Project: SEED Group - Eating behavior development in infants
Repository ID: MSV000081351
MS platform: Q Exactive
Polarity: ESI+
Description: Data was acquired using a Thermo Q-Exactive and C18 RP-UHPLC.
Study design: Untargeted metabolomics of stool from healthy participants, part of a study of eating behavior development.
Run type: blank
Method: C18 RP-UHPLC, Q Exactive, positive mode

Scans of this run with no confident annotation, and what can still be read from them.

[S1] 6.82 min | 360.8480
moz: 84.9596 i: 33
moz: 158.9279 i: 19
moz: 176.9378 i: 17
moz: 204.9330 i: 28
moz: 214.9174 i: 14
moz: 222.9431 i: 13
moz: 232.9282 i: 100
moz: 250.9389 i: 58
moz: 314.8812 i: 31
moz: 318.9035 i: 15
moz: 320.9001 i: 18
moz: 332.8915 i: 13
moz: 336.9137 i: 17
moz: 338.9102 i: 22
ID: Likely inorganic or metal-containing ion.

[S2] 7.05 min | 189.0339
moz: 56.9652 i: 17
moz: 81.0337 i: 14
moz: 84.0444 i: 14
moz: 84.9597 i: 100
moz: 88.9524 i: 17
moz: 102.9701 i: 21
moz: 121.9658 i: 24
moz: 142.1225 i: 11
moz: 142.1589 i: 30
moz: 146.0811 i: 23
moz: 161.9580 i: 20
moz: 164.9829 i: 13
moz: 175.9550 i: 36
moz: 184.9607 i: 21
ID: Low-mass fragments fit 84.0444 C4H6NO+, 81.0337 C5H5O+. No formula scored well. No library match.

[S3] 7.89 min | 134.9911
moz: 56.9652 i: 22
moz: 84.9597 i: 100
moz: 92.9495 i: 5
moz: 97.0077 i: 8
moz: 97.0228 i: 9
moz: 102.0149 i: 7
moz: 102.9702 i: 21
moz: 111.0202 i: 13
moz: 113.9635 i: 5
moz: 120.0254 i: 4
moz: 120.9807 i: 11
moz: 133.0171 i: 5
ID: Likely inorganic or metal-containing ion. A better scan would help confirm this.

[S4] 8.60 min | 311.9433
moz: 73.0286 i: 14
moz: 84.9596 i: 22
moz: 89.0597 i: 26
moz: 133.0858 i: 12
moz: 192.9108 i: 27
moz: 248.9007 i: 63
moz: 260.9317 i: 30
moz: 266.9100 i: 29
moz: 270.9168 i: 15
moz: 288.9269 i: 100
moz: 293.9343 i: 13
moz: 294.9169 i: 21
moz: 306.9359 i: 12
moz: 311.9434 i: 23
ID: Likely inorganic or metal-containing ion.

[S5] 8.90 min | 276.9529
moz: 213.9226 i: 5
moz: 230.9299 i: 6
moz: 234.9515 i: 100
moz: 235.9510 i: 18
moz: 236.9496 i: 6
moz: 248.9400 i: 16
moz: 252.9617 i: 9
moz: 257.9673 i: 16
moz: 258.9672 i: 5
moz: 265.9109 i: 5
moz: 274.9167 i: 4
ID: Likely inorganic or metal-containing ion.

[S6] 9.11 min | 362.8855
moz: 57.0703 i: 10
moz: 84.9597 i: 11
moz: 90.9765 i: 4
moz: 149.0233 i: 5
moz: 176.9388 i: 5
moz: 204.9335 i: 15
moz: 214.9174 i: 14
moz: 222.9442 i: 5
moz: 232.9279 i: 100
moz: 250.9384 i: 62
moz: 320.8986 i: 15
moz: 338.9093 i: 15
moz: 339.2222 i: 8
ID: Likely inorganic or metal-containing ion.

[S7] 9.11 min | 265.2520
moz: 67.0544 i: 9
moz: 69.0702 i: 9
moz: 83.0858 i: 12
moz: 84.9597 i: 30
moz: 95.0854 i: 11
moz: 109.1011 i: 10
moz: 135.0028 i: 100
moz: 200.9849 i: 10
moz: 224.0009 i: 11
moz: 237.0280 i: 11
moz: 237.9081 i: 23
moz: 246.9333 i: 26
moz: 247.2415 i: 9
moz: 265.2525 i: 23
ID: Best ion formula, uncertain: C18H33O+. This ion alone may not settle the call. Much of the strong signal is not assigned to this ion.
